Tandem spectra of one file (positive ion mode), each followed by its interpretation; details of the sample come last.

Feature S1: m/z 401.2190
401.221 = 999 [C20H33O8+ precursor]
149.061 = 651 [C9H9O2+]
83.086 = 290 [C6H11+]
227.126 = 231
189.112 = 227 [C9H17O4+]
125.098 = 217
171.103 = 210 [C9H15O3+]
157.087 = 195 [C8H13O3+]
99.045 = 187 [C5H7O2+]
89.059 = 177
Call: Ion formula probably C20H33O8+. RT = 3.5 min

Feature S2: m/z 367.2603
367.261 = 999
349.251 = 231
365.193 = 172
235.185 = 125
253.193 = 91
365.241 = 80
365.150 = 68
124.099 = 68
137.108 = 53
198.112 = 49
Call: Ion formula probably C20H35N2O4+. RT = 3.2 min

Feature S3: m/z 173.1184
95.086 = 999 [C7H11+ (C2H6O3 lost)]
113.097 = 533 [C7H13O+ (C2H4O2 lost)]
137.096 = 248 [C9H13O+ (2 H2O lost)]
109.101 = 201 [C8H13+ (CH2O2 + H2O lost)]
93.070 = 186 [C7H9+ (C2H8O3 lost)]
113.059 = 87
119.085 = 77 [C9H11+ (3 H2O lost)]
96.091 = 73
155.108 = 65 [C9H15O2+ (H2O lost)]
91.055 = 64 [C7H7+ (C2H10O3 lost)]
Call: C9H17O3+; most likely C9H16O3 as [M+H]+. No structure assigned. RT = 3.3 min

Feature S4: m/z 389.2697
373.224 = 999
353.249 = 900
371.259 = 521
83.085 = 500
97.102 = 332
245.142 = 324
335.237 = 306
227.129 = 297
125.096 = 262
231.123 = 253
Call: C24H37O4+; most likely C24H36O4 as [M+H]+. No structure assigned. RT = 3.4 min

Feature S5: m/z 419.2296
401.219 = 999 [C20H33O8+ (H2O lost)]
227.129 = 915 [C12H19O4+]
213.115 = 799
245.142 = 567
231.125 = 479 [C11H19O5+]
383.209 = 393 [C20H31O7+ (2 H2O lost)]
125.096 = 359 [C8H13O+]
83.086 = 310 [C6H11+]
97.102 = 263 [C7H13+]
387.240 = 219
Call: Ion formula probably C20H35O9+. RT = 3.5 min

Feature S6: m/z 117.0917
117.092 = 999 [C6H13O2+ precursor]
89.060 = 349 [C4H9O2+ (C2H4 lost)]
87.045 = 84 [C4H7O2+ (C2H6 lost)]
75.043 = 74
99.080 = 56
107.021 = 38
81.070 = 36 [C6H9+ (2 H2O lost)]
76.049 = 27
98.096 = 27
115.048 = 26
Call: C6H13O2+; most likely C6H12O2 as [M+H]+. No structure assigned. This scan alone may not settle the call. RT = 3.3 min.
Candidates for C6H12O2 [M+H]+, with the chance of each: 0.14 2-Methylvaleric Acid, CCCC(C)C(=O)O; 0.12 2-ethylbutyric acid, CCC(CC)C(=O)O; 0.10 hexanoate, CCCCCC(=O)O; 0.09 2,2-dimethylbutyric acid, CCC(C)(C)C(=O)O; 0.08 Butyl acetate, CCCCOC(C)=O; 0.47 other

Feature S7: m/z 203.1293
203.129 = 999 [C10H19O4+ precursor]
125.097 = 584 [C8H13O+ (C2H6O3 lost)]
83.086 = 370 [C6H11+]
97.102 = 176 [C7H13+]
139.075 = 162 [C8H11O2+ (C2H8O2 lost)]
157.126 = 154
157.088 = 149 [C8H13O3+ (C2H6O lost)]
185.118 = 103 [C10H17O3+ (H2O lost)]
135.082 = 89 [C9H11O+ (CH8O3 lost)]
186.122 = 84
Call: C10H19O4+; most likely C10H18O4 as [M+H]+. No structure assigned. RT = 3.4 min

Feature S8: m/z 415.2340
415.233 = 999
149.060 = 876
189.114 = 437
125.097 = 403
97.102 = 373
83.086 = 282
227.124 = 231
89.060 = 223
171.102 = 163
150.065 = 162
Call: Low-mass fragments fit 97.102 C7H13+, 89.060 C4H9O2+, 83.086 C6H11+. Commonly read as 89.060 (polyethylene glycol unit), though other structures fit. RT = 3.7 min

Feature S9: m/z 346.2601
311.223 = 999 [C18H31O4+ (H2O + NH3 lost)]
155.109 = 636
293.213 = 541 [C18H29O3+ (2 H2O + NH3 lost)]
211.171 = 395 [C13H23O2+]
123.082 = 300 [C8H11O+]
114.037 = 293
328.250 = 289 [C18H34NO4+ (H2O lost)]
119.087 = 251 [C9H11+]
312.226 = 243
275.205 = 234
Call: Ion formula probably C18H36NO5+. RT = 3.4 min

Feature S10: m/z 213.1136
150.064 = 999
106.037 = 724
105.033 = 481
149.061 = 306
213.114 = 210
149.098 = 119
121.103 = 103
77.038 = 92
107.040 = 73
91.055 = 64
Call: Ion formula C11H17O4+; adduct and structure open. This scan alone may not settle the call. Some main peaks are unassigned, so the spectrum may be mixed. RT = 3.1 min

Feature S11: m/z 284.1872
138.129 = 999 [C9H16N+]
284.188 = 308 [C15H26NO4+ precursor]
139.133 = 116
99.043 = 36
75.044 = 31
251.202 = 31
Call: Ion formula probably C15H26NO4+. RT = 3.5 min

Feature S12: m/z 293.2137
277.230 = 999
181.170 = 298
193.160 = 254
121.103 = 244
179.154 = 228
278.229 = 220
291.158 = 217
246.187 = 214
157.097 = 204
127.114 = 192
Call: Ion formula C18H29O3+; adduct and structure open. This scan alone may not settle the call. Some main peaks are unassigned, so the spectrum may be mixed. RT = 3.4 min

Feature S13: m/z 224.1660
134.097 = 999 [C9H12N+ (C4H10O2 lost)]
143.109 = 914
206.155 = 719 [C13H20NO+ (H2O lost)]
224.165 = 371 [C13H22NO2+ precursor]
107.086 = 194 [C8H11+]
135.103 = 169
188.147 = 169
125.096 = 160 [C8H13O+ (C5H9NO lost)]
144.111 = 143
146.100 = 121
Call: C13H22NO2+; most likely C13H21NO2 as [M+H]+. No structure assigned. This scan alone may not settle the call. RT = 3.6 min

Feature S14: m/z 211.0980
149.061 = 999 [C9H9O2+ (C2H6O2 lost)]
105.034 = 576 [C7H5O+ benzoyl]
150.064 = 101
106.037 = 42
77.039 = 33
Call: Likely 2-(2-Hydroxyethoxy)ethyl benzoate, O=C(OCCOCCO)c1ccccc1 (C11H14O4, [M+H]+). Class: Benzene and substituted derivatives. RT = 3.2 min.
Candidates for C11H14O4 [M+H]+, with the chance of each: 0.76 2-(2-Hydroxyethoxy)ethyl benzoate, O=C(OCCOCCO)c1ccccc1; 0.24 other

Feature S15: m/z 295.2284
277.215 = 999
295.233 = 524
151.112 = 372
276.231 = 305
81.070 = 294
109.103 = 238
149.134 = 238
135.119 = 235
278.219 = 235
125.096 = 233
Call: Low-mass fragments fit 149.134 C11H17+, 81.070 C6H9+. RT = 3.5 min

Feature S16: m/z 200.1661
156.139 = 999 [C9H18NO+ (C2H4O lost)]
200.166 = 798 [C11H22NO2+ precursor]
95.084 = 111
157.144 = 103
182.156 = 91 [C11H20NO+ (H2O lost)]
82.065 = 66 [C5H8N+]
126.126 = 63
181.124 = 58
81.070 = 57 [C6H9+]
86.062 = 54
Call: C11H22NO2+; most likely C11H21NO2 as [M+H]+. No structure assigned. RT = 3.3 min

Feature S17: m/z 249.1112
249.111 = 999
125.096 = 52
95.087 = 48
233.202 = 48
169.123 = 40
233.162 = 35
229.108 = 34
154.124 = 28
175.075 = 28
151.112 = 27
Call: Ion formula probably C12H18NaO4+. RT = 3.3 min

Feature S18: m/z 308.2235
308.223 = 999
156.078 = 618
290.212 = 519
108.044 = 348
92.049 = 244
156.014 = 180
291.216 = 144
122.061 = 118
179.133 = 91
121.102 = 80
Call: C18H30NO3+; most likely C18H29NO3 as [M+H]+. No structure assigned. RT = 3.2 min

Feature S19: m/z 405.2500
245.141 = 999 [C12H21O5+]
217.145 = 956 [C11H21O4+]
387.240 = 725 [C20H35O7+ (H2O lost)]
189.113 = 537 [C9H17O4+]
125.097 = 394 [C8H13O+]
227.130 = 348 [C12H19O4+]
369.233 = 317
171.104 = 292 [C9H15O3+]
97.102 = 214 [C7H13+]
388.244 = 155
Call: Ion formula probably C20H37O8+. RT = 3.5 min

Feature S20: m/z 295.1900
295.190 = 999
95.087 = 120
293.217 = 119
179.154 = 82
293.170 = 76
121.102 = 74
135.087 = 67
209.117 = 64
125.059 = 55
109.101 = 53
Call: Low-mass fragments fit 121.102 C9H13+, 95.087 C7H11+. RT = 3.5 min

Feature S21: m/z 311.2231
211.172 = 999
275.202 = 891 [C18H27O2+ (2 H2O lost)]
293.213 = 864 [C18H29O3+ (H2O lost)]
193.159 = 851 [C13H21O+]
155.107 = 701 [C9H15O2+]
125.098 = 622
127.115 = 605
123.081 = 599 [C8H11O+]
107.086 = 557 [C8H11+]
149.097 = 496 [C10H13O+]
Call: Ion formula C18H31O4+; adduct and structure open. This scan alone may not settle the call. RT = 3.4 min

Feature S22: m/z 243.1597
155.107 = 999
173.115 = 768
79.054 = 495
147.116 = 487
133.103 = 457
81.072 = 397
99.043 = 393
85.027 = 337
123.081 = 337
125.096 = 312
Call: Ion formula probably C13H23O4+. Some main peaks are unassigned, so the spectrum may be mixed. RT = 3.4 min

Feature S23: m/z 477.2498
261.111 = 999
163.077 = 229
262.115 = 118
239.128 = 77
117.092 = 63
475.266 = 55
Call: Ion formula probably C26H37O8+. This ion alone may not settle the call. RT = 3.6 min

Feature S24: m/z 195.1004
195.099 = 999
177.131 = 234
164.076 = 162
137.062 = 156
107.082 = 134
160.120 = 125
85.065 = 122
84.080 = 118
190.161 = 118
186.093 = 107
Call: Low-mass fragments fit 85.065 C5H9O+. RT = 3.2 min

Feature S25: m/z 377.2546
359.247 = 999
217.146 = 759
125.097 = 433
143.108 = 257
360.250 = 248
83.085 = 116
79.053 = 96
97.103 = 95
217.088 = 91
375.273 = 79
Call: Formula candidates: C19H37O7+ (49% of fragment height). Top candidate: [M+H]+ of C19H36O7. Under C19H37O7+: main product ions: 359.247 C19H35O6+, 217.146 C11H21O4+, 143.108 C8H15O2+, 125.097 C8H13O+, 97.103 C7H13+, 83.085 C6H11+. RT = 3.4 min

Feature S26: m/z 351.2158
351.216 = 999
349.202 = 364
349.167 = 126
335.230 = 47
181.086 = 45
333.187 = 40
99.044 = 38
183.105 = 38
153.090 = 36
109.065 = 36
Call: Ion formula probably C18H32NaO5+. This scan alone may not settle the call. RT = 3.3 min

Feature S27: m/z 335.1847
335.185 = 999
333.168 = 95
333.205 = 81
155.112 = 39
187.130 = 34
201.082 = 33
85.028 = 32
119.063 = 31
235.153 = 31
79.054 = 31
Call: Low-mass fragments fit 79.054 C6H7+. RT = 3.4 min

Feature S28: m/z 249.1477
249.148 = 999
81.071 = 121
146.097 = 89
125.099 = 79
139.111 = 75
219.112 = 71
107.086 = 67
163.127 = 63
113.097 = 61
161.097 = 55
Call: [M+Na]+ of C13H22O3; best candidate, uncertain: Methyl dihydrojasmonate, CCCCCC1C(=O)CCC1CC(=O)OC. RT = 3.3 min

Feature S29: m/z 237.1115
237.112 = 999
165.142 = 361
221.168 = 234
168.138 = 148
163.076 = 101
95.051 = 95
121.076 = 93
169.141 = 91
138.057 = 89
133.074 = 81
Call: Ion formula C11H18NaO4+; adduct and structure open. This ion alone may not settle the call. RT = 3.3 min

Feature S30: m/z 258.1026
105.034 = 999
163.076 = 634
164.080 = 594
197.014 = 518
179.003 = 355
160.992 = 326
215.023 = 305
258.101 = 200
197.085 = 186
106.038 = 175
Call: Probably not a sample metabolite as such: calcium adduct ion, CaC10H20NO4+. RT = 3.6 min

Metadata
Organism or sample type: Homo sapiens
Instrument: maXis
Preparation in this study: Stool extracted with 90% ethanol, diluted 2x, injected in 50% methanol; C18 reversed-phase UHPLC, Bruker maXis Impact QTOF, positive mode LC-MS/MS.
Cesarean delivery: No
Treatment: antibiotic use: Never
Extract: 90% ethanol
Clinical group: rotavirus vaccine responder
Material: stool
Project: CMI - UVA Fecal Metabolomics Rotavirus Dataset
Keywords: CMI, GNPS, Fecal, Metabolomics
Repository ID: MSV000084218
